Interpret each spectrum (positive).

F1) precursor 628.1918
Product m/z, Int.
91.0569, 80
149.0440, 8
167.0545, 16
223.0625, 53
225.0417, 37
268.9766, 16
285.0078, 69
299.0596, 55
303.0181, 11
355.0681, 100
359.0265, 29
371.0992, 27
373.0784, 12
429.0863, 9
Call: Likely siloxane background ion. Confidence 0.95. Retention time: 11.5 min.

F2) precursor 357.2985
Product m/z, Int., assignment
87.0438, 39, C4H7O2+
91.9104, 1, 
115.0385, 100, C5H7O3+
133.0491, 17, C5H9O4+
Call: C21H41O4+; most likely C21H40O4 as [M+H]+. No structure assigned. Confidence 0.87. Retention time: 11.7 min.
Ranked candidates for C21H40O4 [M+H]+: CCCC(CCC)COC(=O)CCCC(=O)OCC(CCC)CCC (0.08); 5-O-heptan-3-yl 1-O-nonyl pentanedioate, CCCCCCCCCOC(=O)CCCC(=O)OC(CC)CCCC (0.04); 5-O-octan-2-yl 1-O-octyl pentanedioate, CCCCCCCCOC(=O)CCCC(=O)OC(C)CCCCCC (0.03); 5-O-(6-ethyloctan-3-yl) 1-O-hexyl pentanedioate, CCCCCCOC(=O)CCCC(=O)OC(CC)CCC(CC)CC (0.03); something else (0.82)

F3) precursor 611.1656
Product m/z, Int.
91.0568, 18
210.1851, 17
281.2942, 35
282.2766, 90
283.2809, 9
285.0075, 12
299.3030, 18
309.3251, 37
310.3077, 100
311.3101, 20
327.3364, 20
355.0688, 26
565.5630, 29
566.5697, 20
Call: Likely siloxane background ion. This scan alone may not settle the call. Confidence 0.93. Retention time: 11.5 min.

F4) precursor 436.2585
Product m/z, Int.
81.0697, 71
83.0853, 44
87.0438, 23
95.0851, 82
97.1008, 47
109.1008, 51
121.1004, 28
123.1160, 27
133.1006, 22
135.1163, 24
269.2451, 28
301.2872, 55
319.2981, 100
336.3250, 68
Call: By mass alone: 135.1163 C10H15+, 133.1006 C10H13+, 123.1160 C9H15+, 121.1004 C9H13+, 109.1008 C8H13+, 97.1008 C7H13+, 95.0851 C7H11+, 87.0438 C4H7O2+, 83.0853 C6H11+, 81.0697 C6H9+. Tentative formulas, best first: C24H39NO4P+ (score 0.15, explains 89%). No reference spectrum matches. Retention time: 11.2 min.

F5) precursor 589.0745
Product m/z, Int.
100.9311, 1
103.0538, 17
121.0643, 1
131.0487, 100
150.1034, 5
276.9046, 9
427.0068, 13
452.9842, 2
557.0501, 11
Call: Precursor loses CH4O to 557.0501. By mass alone: 103.0538 C8H7+. Tentative formulas, best first: C25H26KO12S+ (score 0.38, explains 97%). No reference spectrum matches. Retention time: 11.6 min.

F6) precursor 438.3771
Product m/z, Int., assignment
85.1010, 8, C6H13+
89.0594, 100, 
108.1449, 4, 
115.0604, 5, 
116.0832, 4, 
133.0853, 82, 
137.0951, 5, C9H13O+
142.8166, 5, 
149.0226, 6, 
177.1113, 5, 
227.2001, 10, C14H27O2+
239.1479, 83, C10H23O6+ (loss of C13H29N)
421.3478, 7, 
430.0532, 5, 
Call: C23H52NO6+; most likely C23H48O6 as [M+NH4]+. No structure assigned. Class: Organooxygen compounds. Confidence 0.87. Retention time: 11.1 min.
Ranked candidates for C23H48O6 [M+NH4]+: 2-[2-[2-[2-(2-tridecoxyethoxy)ethoxy]ethoxy]ethoxy]ethanol, CCCCCCCCCCCCCOCCOCCOCCOCCOCCO (0.13); CCCCCCCCCCCC(C)OCCOCCOCCOCCOCCO (in silico) (0.08); CCCCCCCC(CCCCC)OCCOCCOCCOCCOCCO (0.03); something else (0.76)

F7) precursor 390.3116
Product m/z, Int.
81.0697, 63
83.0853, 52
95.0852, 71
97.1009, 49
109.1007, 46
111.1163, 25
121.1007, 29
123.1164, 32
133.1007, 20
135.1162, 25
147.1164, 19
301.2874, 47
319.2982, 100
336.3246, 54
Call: By mass alone: 147.1164 C11H15+, 135.1162 C10H15+, 133.1007 C10H13+, 123.1164 C9H15+, 121.1007 C9H13+, 111.1163 C8H15+, 109.1007 C8H13+, 97.1009 C7H13+, 95.0852 C7H11+, 83.0853 C6H11+, 81.0697 C6H9+. No confident formula. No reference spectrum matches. Retention time: 11.1 min.

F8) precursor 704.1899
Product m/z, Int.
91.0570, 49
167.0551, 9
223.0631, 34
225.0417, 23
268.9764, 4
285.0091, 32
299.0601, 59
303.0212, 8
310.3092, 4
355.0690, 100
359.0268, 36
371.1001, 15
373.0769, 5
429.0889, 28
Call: Likely siloxane background ion. Confidence 0.95. Retention time: 11.3 min.

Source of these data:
Source given for the study: environmental samples
Acquired on: Q Exactive
Preparation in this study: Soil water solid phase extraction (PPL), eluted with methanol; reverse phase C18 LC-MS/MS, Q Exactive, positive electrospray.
Setting: Amazon rain-forest soil
Extract: solid phase extraction (PPL), methanol
Method: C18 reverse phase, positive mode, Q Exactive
Material: soil dissolved organic matter
Dataset: Soil DOM
Tags: DOM, Dissolved Organic Matter, Environmnetal Metabolomics, Soil
